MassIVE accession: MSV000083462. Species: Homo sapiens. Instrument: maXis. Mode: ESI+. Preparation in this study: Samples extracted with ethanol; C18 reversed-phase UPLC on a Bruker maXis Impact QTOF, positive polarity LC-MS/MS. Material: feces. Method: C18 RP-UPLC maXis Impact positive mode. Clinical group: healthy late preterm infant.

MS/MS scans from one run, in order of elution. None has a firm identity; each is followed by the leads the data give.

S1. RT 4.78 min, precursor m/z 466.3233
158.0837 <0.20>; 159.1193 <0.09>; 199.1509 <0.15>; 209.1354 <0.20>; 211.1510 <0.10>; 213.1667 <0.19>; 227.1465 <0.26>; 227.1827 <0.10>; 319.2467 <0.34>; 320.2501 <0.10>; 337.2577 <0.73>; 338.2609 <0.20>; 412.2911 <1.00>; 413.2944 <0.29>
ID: [M+H]+ of C26H43NO6, probably glycocholic acid, CC(CCC(=O)NCC(=O)O)C1CCC2C3C(O)CC4CC(O)CCC4(C)C3CC(O)C12C.
Ranked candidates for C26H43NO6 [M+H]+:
  glycocholic acid, CC(CCC(=O)NCC(=O)O)C1CCC2C3C(O)CC4CC(O)CCC4(C)C3CC(O)C12C 0.89
  not listed 0.11
Peak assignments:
  158.0837 = C7H12NO3+ (piece *C(C)CCC(=O)NCC(=O)O)
  159.1193 = C12H15+
  199.1509 = C15H19+
  209.1354 = C16H17+
  211.1510 = C16H19+
  213.1667 = C16H21+
  227.1465 = C16H19O+
  227.1827 = C17H23+
  412.2911 = C26H38NO3+ (3 H2O lost)

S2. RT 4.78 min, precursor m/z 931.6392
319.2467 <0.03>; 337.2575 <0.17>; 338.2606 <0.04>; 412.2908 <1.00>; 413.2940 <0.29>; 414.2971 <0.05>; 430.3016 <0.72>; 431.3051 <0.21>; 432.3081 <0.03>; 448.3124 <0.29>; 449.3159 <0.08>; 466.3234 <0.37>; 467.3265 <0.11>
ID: Likely glycocholic acid, CC(CCC(=O)NCC(=O)O)C1CCC2C3C(O)CC4CC(O)CCC4(C)C3CC(O)C12C or a close isomer (C26H43NO6, [2M+H]+). Another ion of the same compound would help confirm this.
Peak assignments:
  448.3124 = C26H42NO5+
  466.3234 = C26H44NO6+

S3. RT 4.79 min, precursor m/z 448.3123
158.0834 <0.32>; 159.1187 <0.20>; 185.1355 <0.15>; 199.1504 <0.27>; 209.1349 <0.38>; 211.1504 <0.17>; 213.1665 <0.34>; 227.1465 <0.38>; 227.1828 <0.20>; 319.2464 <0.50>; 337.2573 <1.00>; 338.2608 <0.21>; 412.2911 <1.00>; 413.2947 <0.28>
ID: [M+H-H2O]+ of C26H43NO6; best candidate, uncertain: glycocholic acid, CC(CCC(=O)NCC(=O)O)C1CCC2C3C(O)CC4CC(O)CCC4(C)C3CC(O)C12C. A better scan would help confirm this.
Ranked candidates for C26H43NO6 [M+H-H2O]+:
  glycocholic acid, CC(CCC(=O)NCC(=O)O)C1CCC2C3C(O)CC4CC(O)CCC4(C)C3CC(O)C12C 0.65
  CC(CCC(=O)NCC(=O)O)C1CCC2C3(O)CCC4CC(O)CCC4(C)C3CC(O)C12C 0.03
  not listed 0.32
Peak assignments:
  158.0834 = C7H12NO3+
  159.1187 = C12H15+
  185.1355 = C14H17+
  199.1504 = C15H19+
  209.1349 = C16H17+
  211.1504 = C16H19+
  213.1665 = C16H21+
  227.1465 = C16H19O+
  227.1828 = C17H23+
  337.2573 = C24H33O+
  412.2911 = C26H38NO3+ (2 H2O lost)

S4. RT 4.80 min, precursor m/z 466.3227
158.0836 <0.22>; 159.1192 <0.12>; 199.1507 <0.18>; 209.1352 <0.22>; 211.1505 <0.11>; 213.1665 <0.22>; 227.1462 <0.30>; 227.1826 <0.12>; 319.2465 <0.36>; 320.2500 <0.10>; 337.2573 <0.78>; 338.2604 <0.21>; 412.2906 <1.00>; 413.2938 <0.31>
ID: [M+H]+ of C26H43NO6, probably glycocholic acid, CC(CCC(=O)NCC(=O)O)C1CCC2C3C(O)CC4CC(O)CCC4(C)C3CC(O)C12C. Class: Steroids and steroid derivatives.
Ranked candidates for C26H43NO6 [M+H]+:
  glycocholic acid, CC(CCC(=O)NCC(=O)O)C1CCC2C3C(O)CC4CC(O)CCC4(C)C3CC(O)C12C 0.89
  not listed 0.11
Peak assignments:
  158.0836 = C7H12NO3+ (piece *C(C)CCC(=O)NCC(=O)O)
  159.1192 = C12H15+
  199.1507 = C15H19+
  209.1352 = C16H17+
  211.1505 = C16H19+
  213.1665 = C16H21+
  227.1462 = C16H19O+
  227.1826 = C17H23+
  412.2906 = C26H38NO3+ (3 H2O lost)

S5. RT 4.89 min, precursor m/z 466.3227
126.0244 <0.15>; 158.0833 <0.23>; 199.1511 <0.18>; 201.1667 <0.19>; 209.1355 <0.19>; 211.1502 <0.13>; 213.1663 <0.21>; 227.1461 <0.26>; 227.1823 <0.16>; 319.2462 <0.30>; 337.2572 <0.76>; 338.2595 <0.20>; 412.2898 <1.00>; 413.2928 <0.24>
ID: [M+H]+ of C26H43NO6, probably glycocholic acid, CC(CCC(=O)NCC(=O)O)C1CCC2C3C(O)CC4CC(O)CCC4(C)C3CC(O)C12C.
Ranked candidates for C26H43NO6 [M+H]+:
  glycocholic acid, CC(CCC(=O)NCC(=O)O)C1CCC2C3C(O)CC4CC(O)CCC4(C)C3CC(O)C12C 0.88
  not listed 0.12
Peak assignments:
  158.0833 = C7H12NO3+ (piece *C(C)CCC(=O)NCC(=O)O)
  199.1511 = C15H19+
  201.1667 = C15H21+
  209.1355 = C16H17+
  211.1502 = C16H19+
  213.1663 = C16H21+
  227.1461 = C16H19O+
  227.1823 = C17H23+
  412.2898 = C26H38NO3+ (3 H2O lost)

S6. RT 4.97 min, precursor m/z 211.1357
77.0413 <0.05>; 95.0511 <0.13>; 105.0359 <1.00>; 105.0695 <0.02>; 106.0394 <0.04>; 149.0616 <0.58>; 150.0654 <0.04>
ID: Ion formula probably C12H19O3+. A better scan would help confirm this.
Peak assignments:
  95.0511 = C6H7O+
  105.0359 = C7H5O+
  149.0616 = C9H9O2+ (C3H10O lost)

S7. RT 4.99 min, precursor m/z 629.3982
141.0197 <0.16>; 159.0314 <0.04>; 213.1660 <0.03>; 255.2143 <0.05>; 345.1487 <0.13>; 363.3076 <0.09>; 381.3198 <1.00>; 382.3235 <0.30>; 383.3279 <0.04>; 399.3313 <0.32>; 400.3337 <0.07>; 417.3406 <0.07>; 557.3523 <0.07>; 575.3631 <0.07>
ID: Ion formula probably C33H57O11+. A better scan would help confirm this.

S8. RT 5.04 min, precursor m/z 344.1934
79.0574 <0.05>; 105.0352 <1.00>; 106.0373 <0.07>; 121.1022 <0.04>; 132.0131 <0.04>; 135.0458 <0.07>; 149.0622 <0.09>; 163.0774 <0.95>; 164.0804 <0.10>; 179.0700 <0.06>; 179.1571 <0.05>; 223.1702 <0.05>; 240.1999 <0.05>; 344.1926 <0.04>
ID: Ion formula probably C13H30NO9+. This spectrum alone may not be enough to confirm it.
Peak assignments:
  105.0352 = C7H5O+
  121.1022 = C9H13+
  135.0458 = C8H7O2+
  149.0622 = C9H9O2+
  163.0774 = C10H11O2+
  179.0700 = C10H11O3+
  344.1926 = C13H30NO9+ precursor

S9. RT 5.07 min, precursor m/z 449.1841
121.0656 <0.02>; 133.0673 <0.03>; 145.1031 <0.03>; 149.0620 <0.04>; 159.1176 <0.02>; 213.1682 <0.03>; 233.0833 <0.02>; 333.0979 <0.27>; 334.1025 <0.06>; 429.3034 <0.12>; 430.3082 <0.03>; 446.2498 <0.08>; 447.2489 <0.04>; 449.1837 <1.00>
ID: Ion formula probably C21H30NaO9+. A better scan would help confirm this.

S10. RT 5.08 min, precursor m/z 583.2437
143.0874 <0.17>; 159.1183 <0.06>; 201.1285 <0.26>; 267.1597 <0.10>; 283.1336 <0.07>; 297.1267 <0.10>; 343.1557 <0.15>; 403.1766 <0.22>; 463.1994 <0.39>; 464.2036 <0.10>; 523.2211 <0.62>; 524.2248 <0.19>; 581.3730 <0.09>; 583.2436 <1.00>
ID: Ion formula probably C28H39O13+. A better scan would help confirm this.
Peak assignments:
  143.0874 = C11H11+
  159.1183 = C12H15+
  201.1285 = C14H17O+
  267.1597 = C15H23O4+
  283.1336 = C18H19O3+
  297.1267 = C22H17O+
  343.1557 = C20H23O5+
  403.1766 = C22H27O7+
  463.1994 = C24H31O9+
  523.2211 = C26H35O11+ (C2H4O2 lost)
  583.2436 = C28H39O13+ precursor

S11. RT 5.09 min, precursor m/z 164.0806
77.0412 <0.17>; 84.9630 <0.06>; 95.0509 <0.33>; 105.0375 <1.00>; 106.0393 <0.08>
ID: Ion formula probably C10H11O2+. The selected precursor is its M+1 isotope peak.

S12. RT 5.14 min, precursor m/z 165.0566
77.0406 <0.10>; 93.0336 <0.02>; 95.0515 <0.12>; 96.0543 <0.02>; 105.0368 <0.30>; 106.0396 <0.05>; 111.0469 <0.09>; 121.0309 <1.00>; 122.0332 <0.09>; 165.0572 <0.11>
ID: Ion formula probably C9H9O3+. A better scan would help confirm this.
Peak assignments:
  77.0406 = C6H5+ (C3H4O3 lost)
  95.0515 = C6H7O+ (C3H2O2 lost)
  121.0309 = C7H5O2+ (C2H4O lost)
  165.0572 = C9H9O3+ precursor

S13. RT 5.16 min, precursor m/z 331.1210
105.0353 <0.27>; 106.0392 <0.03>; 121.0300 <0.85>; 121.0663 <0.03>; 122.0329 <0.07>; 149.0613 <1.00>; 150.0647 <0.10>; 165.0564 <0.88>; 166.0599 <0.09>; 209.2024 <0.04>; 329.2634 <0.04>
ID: Ion C18H19O6+, likely [M+H]+ of C18H18O6; structure open. A better scan would help confirm this.
Ranked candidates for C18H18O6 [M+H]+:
  O=C(OCCOCCOC(=O)c1ccc(O)cc1)c1ccccc1 (in silico) 0.14
  O=C(OCCOCCOC(=O)c1ccccc1O)c1ccccc1 (in silico) 0.05
  not listed 0.81
Peak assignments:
  105.0353 = C7H5O+
  121.0300 = C7H5O2+
  149.0613 = C9H9O2+
  165.0564 = C9H9O3+

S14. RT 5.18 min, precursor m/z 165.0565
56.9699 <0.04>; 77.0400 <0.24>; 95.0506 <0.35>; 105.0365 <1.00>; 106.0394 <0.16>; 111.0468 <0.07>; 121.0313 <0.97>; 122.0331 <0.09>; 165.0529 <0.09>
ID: Ion formula C9H9O3+; adduct and structure open. Much of the strong signal is not assigned to this ion.

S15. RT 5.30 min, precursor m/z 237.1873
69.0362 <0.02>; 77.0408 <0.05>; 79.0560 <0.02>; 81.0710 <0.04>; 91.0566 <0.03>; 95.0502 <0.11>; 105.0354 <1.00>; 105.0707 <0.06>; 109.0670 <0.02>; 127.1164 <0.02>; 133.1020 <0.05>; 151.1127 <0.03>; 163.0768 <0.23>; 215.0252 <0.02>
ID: Ion C15H25O2+, likely [M+H]+ of C15H24O2; structure open. A better scan would help confirm this.
Peak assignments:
  77.0408 = C6H5+
  95.0502 = C6H7O+
  105.0354 = C7H5O+
  105.0707 = C8H9+
  133.1020 = C10H13+
